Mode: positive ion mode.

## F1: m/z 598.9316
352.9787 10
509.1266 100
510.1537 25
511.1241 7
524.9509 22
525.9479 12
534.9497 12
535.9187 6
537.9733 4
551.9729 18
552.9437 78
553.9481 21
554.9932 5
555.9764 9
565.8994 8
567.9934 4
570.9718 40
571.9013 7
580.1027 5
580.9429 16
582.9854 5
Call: Reads as inorganic or metal-containing ion. Retention 446 s.

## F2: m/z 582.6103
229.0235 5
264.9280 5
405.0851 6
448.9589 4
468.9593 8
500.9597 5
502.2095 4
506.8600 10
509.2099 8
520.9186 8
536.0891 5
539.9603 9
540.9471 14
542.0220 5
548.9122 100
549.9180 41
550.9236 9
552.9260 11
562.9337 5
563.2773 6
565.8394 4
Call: Reads as inorganic or metal-containing ion. Retention 448 s.

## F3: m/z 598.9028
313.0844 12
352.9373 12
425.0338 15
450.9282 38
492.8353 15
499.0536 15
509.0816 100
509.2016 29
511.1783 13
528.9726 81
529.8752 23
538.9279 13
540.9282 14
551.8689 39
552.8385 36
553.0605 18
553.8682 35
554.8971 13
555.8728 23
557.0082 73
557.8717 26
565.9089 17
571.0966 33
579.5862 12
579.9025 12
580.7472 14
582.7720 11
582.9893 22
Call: Reads as inorganic or metal-containing ion. Retention 453 s.

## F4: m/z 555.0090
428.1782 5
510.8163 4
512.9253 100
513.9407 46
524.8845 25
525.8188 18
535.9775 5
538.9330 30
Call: Reads as inorganic or metal-containing ion. Retention 501 s.

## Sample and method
Organism: Fungi
Acquired on: amaZon X
Preparation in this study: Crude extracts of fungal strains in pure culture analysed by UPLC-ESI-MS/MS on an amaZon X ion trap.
Method: UPLC-ESI-MS/MS, amaZon X
Material: crude extract of pure fungal culture
Setting: root endosphere isolate
Dataset: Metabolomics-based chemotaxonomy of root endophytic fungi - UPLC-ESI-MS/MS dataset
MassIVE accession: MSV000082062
